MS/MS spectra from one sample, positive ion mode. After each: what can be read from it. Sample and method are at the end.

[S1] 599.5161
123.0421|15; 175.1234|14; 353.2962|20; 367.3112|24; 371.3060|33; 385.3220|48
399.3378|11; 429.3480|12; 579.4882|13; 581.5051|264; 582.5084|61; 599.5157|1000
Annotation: Losses from the precursor: H2O to 581.5051. Tentative formulas, best first: C38H67N2O3+ (score 0.53, explains 75%). The first would be C38H66N2O3 as [M+H]+. Assuming C38H67N2O3+: fragments: 581.5051 C38H65N2O2+, 429.3480 C27H45N2O2+, 399.3378 C26H43N2O+, 385.3220 C25H41N2O+, 371.3060 C24H39N2O+, 367.3112 C25H39N2+, 353.2962 C24H37N2+, 175.1234 C11H15N2+. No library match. RT = 484 s

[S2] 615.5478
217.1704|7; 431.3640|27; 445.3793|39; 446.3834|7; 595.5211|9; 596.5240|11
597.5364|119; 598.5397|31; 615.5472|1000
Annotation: Losses from the precursor: H2O to 597.5364. Tentative formulas, best first: C39H71N2O3+ (score 0.53, explains 71%); C37H76O4P+ (score 0.37, explains 64%). The first would be C39H70N2O3 as [M+H]+. Assuming C39H71N2O3+: fragment formulas: 597.5364 C39H69N2O2+, 445.3793 C28H49N2O2+, 431.3640 C27H47N2O2+, 217.1704 C14H21N2+. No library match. RT = 485 s

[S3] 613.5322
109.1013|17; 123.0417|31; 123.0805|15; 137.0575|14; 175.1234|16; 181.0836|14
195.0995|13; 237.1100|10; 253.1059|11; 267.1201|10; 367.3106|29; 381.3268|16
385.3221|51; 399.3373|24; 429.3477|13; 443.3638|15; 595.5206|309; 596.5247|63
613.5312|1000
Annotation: Losses from the precursor: H2O to 595.5206. Low-mass fragments fit 109.1013 C8H13+. Tentative formulas, best first: C39H69N2O3+ (score 0.44, explains 73%). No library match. RT = 491 s

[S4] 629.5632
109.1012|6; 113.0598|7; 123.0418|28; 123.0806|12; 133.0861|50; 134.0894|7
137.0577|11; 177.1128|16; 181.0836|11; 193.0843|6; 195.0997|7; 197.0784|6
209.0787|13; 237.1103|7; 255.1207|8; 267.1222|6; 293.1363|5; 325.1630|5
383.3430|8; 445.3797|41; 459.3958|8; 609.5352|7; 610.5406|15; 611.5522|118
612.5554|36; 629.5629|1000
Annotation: Losses from the precursor: H2O to 611.5522. Tentative formulas, best first: C40H73N2O3+ (score 0.52, explains 52%); C38H78O4P+ (score 0.33, explains 53%). The first would be C40H72N2O3 as [M+H]+. Assuming C40H73N2O3+: fragments: 611.5522 C40H71N2O2+, 459.3958 C29H51N2O2+, 445.3797 C28H49N2O2+, 383.3430 C26H43N2+, 123.0806 C8H11O+, 113.0598 C6H9O2+, 109.1012 C8H13+. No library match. RT = 493 s

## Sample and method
Species: Streptomyces sp.
Mass spectrometer: Q Exactive
Medium: ISP-2 agar
Time: 14 days
Method: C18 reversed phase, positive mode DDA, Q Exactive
Extract: methanol
Material: culture extract
Project: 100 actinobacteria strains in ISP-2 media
